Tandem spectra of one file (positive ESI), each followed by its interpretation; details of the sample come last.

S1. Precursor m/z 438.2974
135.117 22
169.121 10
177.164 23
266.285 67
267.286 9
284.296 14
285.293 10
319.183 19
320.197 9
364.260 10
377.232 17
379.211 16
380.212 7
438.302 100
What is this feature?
Tentative formulas, best first: C21H45NO6P+ (54% of fragment height). Small ions: 135.117 C10H15+. Retention time: 358 s.

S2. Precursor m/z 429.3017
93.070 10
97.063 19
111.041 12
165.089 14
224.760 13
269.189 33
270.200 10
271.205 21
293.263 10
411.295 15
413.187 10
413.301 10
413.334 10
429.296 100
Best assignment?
Small ions: 93.070 C7H9+. Retention time: 360 s.

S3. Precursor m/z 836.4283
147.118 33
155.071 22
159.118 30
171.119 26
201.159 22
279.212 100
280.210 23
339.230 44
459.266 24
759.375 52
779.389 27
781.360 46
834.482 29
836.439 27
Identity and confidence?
Ion formula probably C39H66NO18+. A better scan would help confirm this. Retention time: 360 s.
Peak assignments: 280.210 C13H30NO5+ | 339.230 C23H31O2+ | 459.266 C34H35O+ | 759.375 C37H59O16+ | 779.389 C36H61NO17+•

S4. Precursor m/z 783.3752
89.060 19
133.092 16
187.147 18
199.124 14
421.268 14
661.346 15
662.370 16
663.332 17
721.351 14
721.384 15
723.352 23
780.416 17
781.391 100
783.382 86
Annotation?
Losses from the precursor: C2H4O2 to 723.352. Small ions: 89.060 C4H9O2+. Commonly read as 89.060 (polyethylene glycol unit), though other structures fit. Retention time: 361 s.

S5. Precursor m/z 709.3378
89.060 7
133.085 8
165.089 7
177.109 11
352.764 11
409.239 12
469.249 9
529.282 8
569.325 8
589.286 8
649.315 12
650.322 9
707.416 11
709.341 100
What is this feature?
Ion formula probably C34H54NaO14+. A better scan would help confirm this. Retention time: 361 s.

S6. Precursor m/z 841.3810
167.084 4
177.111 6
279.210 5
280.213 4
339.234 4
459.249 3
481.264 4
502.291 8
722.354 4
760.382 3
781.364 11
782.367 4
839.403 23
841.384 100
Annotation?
Ion formula probably C39H62NaO18+. This ion alone may not settle the call. Retention time: 359 s.
Peak assignments: 167.084 C13H11+ | 279.210 C21H27+ | 841.384 precursor

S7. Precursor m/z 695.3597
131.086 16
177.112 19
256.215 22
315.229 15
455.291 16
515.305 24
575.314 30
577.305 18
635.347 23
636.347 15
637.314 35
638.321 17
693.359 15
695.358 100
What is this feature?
Ion formula probably C34H56NaO13+. A better scan would help confirm this. Retention time: 360 s.

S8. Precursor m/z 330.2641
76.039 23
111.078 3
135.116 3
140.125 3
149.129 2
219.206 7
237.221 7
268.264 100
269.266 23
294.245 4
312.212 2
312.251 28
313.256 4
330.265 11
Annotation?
Likely formula C18H35NO4 ([M+H]+, ion C18H36NO4+). Retention time: 360 s.
Peak assignments: 76.039 C2H6NO2+ | 237.221 C16H29O+ | 268.264 C17H34NO+ | 312.251 C18H34NO3+ | 330.265 precursor

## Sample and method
Source: Homo sapiens
Mass spectrometer: maXis impact HD
Extract: 90% ethanol-water
Method: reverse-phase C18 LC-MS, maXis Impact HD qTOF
Material: stool (fecal swab)
Dataset: American Gut Phase 1 - Metabolomics
